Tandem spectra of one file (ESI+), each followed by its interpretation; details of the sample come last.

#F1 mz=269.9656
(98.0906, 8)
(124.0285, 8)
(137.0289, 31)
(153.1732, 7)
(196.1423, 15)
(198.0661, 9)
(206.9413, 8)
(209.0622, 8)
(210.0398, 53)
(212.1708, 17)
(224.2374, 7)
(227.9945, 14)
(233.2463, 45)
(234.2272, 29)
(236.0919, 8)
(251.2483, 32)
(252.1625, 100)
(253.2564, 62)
Likely inorganic or metal-containing ion. A better scan would help confirm this. (p = 0.78). Eluted at 5.3 min.

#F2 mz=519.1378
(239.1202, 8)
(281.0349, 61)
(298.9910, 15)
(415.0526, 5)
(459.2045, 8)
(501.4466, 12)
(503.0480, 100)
Likely siloxane background ion. A better scan would help confirm this. (p = 0.93). Eluted at 8.7 min.

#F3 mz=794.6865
(264.2030, 71)
(602.5254, 5)
(614.5109, 100)
(616.5429, 17) "C40H72O4+•"
(632.5439, 29) "C36H74NO7+"
Likely formula C48H93NO8 ([M+H-H2O]+, ion C48H92NO7+). Class: Sphingolipids. A better scan would help confirm this. (p = 0.92). Eluted at 24.4 min.

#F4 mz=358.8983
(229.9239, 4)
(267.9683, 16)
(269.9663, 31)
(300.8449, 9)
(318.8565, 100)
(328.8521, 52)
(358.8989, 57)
Likely inorganic or metal-containing ion. (p = 0.80). Eluted at 3.9 min.

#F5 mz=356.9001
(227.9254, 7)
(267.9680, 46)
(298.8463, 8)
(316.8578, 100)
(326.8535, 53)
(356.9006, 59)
Likely inorganic or metal-containing ion. (p = 0.80). Eluted at 0.1 min.

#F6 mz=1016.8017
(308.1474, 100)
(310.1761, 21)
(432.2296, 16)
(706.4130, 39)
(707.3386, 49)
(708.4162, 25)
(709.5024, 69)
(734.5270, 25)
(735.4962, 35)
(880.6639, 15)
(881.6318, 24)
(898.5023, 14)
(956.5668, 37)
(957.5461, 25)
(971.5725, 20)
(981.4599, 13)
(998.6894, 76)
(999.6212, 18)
Tentative composition C61H111NO8P+. Eluted at 24.1 min.

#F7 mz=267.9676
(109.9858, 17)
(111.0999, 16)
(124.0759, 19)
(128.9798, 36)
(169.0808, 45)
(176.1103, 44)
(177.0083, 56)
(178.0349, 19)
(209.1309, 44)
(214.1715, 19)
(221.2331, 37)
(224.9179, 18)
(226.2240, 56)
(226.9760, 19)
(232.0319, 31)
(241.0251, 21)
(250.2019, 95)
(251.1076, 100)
Likely inorganic or metal-containing ion. A better scan would help confirm this. (p = 0.78). Eluted at 3.9 min.

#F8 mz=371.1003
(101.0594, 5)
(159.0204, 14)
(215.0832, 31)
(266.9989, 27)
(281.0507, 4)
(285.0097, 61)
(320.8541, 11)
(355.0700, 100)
Likely siloxane background ion. A better scan would help confirm this. (p = 0.93). Eluted at 6.4 min.

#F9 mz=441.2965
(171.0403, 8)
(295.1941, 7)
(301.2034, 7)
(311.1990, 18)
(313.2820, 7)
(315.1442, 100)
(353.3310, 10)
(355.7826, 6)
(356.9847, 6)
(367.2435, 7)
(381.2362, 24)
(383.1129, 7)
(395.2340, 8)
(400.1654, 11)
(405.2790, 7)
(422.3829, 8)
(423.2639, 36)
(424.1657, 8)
Tentative composition C26H42NaO4+. This ion alone may not settle the call. Much of the strong signal is not assigned to this ion. Eluted at 13.0 min.

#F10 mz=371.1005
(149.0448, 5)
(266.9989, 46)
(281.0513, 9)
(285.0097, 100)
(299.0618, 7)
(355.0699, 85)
Likely siloxane background ion. A better scan would help confirm this. (p = 0.93). Eluted at 7.4 min.

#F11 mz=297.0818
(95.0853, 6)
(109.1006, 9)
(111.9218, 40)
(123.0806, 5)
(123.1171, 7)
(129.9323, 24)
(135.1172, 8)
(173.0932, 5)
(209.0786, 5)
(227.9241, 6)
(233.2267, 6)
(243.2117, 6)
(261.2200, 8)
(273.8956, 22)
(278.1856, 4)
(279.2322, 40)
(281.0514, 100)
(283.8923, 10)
Likely siloxane background ion. A better scan would help confirm this. (p = 0.93). Eluted at 6.4 min.

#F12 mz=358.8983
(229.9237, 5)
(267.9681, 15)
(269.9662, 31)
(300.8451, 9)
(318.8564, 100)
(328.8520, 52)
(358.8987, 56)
Likely inorganic or metal-containing ion. (p = 0.80). Eluted at 4.8 min.

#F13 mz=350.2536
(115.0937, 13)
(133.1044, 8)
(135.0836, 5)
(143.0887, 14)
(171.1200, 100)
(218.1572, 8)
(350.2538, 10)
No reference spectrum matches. Candidate ion formulas, none certain: C18H40NOS2+ (score 0.36, explains 73%). Eluted at 5.7 min.

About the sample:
Sample origin: Homo sapiens
MS platform: LTQ Velos ETD
Study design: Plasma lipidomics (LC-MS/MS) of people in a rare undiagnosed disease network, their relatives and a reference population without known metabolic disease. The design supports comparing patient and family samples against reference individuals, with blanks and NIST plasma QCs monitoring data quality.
Sample metadata: method: LC-MS/MS lipidomics positive mode; clinical group: undiagnosed disease network participant (proband or relative); material: blood plasma
Data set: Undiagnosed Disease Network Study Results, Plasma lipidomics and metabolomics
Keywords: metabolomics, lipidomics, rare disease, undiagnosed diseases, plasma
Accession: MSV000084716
